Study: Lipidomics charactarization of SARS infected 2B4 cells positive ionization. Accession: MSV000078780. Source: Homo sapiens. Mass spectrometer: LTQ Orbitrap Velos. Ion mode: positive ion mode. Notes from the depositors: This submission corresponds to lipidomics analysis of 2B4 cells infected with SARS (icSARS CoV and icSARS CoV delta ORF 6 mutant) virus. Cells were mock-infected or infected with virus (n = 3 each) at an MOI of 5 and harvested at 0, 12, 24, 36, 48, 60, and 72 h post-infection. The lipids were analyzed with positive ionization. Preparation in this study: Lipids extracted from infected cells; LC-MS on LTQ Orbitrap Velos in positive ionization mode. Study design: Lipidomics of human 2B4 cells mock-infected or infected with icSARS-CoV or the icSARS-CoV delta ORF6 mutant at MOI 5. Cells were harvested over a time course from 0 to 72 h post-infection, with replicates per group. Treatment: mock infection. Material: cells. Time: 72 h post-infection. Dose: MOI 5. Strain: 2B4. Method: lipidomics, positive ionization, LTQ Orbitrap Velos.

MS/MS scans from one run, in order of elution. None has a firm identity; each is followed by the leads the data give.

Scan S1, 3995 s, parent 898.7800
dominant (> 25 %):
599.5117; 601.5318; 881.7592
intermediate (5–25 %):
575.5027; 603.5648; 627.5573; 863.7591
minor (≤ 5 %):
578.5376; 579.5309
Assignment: Best ion formula, uncertain: C57H104NO6+.

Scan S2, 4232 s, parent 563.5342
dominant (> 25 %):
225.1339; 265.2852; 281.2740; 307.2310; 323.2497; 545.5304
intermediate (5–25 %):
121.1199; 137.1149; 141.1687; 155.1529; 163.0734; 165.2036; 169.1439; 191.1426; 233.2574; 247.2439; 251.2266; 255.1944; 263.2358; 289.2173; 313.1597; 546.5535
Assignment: By mass alone: 155.1529 C9H19N2+.

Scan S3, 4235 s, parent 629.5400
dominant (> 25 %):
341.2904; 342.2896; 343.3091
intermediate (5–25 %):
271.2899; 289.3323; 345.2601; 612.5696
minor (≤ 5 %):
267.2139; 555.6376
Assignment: Candidate ion formulas, none certain: C36H73N2O6+ (score 0.14, explains 52%).

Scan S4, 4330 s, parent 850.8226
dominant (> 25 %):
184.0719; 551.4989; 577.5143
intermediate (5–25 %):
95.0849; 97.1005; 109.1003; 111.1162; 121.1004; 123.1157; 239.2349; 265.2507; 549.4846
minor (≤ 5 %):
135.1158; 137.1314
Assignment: By mass alone: 123.1157 C9H15+, 121.1004 C9H13+, 111.1162 C8H15+, 109.1003 C8H13+, 97.1005 C7H13+, 95.0849 C7H11+.

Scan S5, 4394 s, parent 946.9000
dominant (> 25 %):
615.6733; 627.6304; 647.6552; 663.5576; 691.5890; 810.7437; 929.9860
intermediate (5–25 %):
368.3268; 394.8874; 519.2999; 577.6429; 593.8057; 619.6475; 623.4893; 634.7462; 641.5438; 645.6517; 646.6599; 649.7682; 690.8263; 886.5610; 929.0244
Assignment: Best ion formula, uncertain: C61H118NO5+. What was isolated is the M+2 isotope of that ion.

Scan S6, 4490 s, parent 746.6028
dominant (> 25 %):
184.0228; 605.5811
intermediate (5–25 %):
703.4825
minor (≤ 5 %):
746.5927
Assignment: Candidate ion formulas, none certain: C42H85NO7P+ (score 0.15, explains 76%).

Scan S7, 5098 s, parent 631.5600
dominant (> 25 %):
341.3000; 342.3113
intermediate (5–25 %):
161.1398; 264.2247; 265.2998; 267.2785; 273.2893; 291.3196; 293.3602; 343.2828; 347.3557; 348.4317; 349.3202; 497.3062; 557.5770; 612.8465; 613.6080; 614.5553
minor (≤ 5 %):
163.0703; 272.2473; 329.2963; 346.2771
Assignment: Best ion formula, uncertain: C41H75O4+.

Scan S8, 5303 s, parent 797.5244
dominant (> 25 %):
459.2086 [C20H37NaO8P+]; 779.5349
intermediate (5–25 %):
441.2584 [C20H42O8P+]; 460.1910; 524.4393; 552.5017; 663.4623; 780.5782
minor (≤ 5 %):
339.2750; 523.5071; 738.5995
Assignment: Best ion formula, uncertain: C42H79NaO10P+. Class: Glycerophospholipids. Estimated probability 0.57.
